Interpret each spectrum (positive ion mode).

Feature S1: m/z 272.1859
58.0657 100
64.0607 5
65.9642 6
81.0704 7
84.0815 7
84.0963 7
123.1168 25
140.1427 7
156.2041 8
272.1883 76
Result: Fragments with one fitting formula: 123.1168 C9H15+, 81.0704 C6H9+. RT 129 s.

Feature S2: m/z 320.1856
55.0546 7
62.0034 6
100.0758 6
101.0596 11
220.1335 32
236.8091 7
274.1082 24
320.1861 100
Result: C18H26NO4+; most likely C18H25NO4 as [M+H]+. No structure assigned. RT 152 s.
Structure candidates for C18H25NO4 [M+H]+, most likely first: Cc1ccc(CC2(C(=O)O)CCCN2C(=O)OC(C)(C)C)cc1 (0.12); none of these (0.88)
Annotated peaks: 55.0546: C4H7+; 62.0034: C4N+; 100.0758: C5H10NO+; 101.0596: C5H9O2+; 220.1335: C13H18NO2+; 320.1861: precursor

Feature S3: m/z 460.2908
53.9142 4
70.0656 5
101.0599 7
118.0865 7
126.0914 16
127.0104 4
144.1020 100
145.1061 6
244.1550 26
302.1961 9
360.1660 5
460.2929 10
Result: Candidate ion formulas, none certain: C23H42NO8+ 0.86. Under C23H42NO8+: fragment formulas: 360.1660 C16H26NO8+, 302.1961 C15H28NO5+, 244.1550 C12H22NO4+, 101.0599 C5H9O2+. RT 174 s.

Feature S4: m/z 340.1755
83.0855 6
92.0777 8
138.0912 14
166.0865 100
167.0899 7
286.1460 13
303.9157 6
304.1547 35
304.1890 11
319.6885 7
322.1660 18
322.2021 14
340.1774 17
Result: C17H26NO6+; most likely C17H25NO6 as [M+H]+. No structure assigned. RT 174 s.
Structure candidates for C17H25NO6 [M+H]+, most likely first: CC(OC(=O)C(C)(C)C)OC(=O)C(C)(N)Cc1ccc(O)c(O)c1 (0.16); none of these (0.84)
Annotated peaks: 83.0855: C6H11+; 138.0912: C8H12NO+; 166.0865: C9H12NO2+; 304.1547: C17H22NO4+ loss of 2 H2O; 322.1660: C17H24NO5+ loss of H2O; 340.1774: precursor

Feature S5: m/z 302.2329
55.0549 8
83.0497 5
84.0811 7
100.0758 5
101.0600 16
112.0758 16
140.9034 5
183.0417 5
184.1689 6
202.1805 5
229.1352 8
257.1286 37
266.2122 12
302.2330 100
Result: C16H32NO4+; most likely C16H31NO4 as [M+H]+. No structure assigned. Class: Fatty Acyls. RT 206 s.
Structure candidates for C16H31NO4 [M+H]+, most likely first: O=C(O)CCCCCCCCCCNCCCCC(=O)O (in silico) (0.12); 5-[4-carboxybutyl(4-methylpentyl)amino]pentanoic acid, CC(C)CCCN(CCCCC(=O)O)CCCCC(=O)O (0.03); none of these (0.85)
Annotated peaks: 55.0549: C4H7+; 83.0497: C5H7O+; 84.0811: C5H10N+; 100.0758: C5H10NO+; 101.0600: C5H9O2+; 112.0758: C6H10NO+; 184.1689: C11H22NO+; 202.1805: C11H24NO2+; 266.2122: C16H28NO2+ loss of 2 H2O; 302.2330: precursor

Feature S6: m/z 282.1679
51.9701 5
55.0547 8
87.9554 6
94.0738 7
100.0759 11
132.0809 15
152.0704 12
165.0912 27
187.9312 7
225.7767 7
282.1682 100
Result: Best ion formula, uncertain: C13H25NNaO4+. This ion alone may not settle the call. RT 206 s.
Annotated peaks: 55.0547: C4H7+; 100.0759: C5H10NO+; 132.0809: C9H10N+; 152.0704: C8H10NO2+; 165.0912: C10H13O2+; 282.1682: precursor

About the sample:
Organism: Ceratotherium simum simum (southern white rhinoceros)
Instrument: Q Exactive
Study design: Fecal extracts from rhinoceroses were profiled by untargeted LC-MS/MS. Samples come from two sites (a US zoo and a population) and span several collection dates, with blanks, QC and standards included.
Latitude and longitude as deposited: 32.88 N, 117.23 W
Health: healthy
Material: feces
Setting: zoo
Sex: female
Method: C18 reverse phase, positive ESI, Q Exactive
Extract: methanol-water (1:1)
Dataset: SD Zoo - Rhino fecal samples 2019
Repository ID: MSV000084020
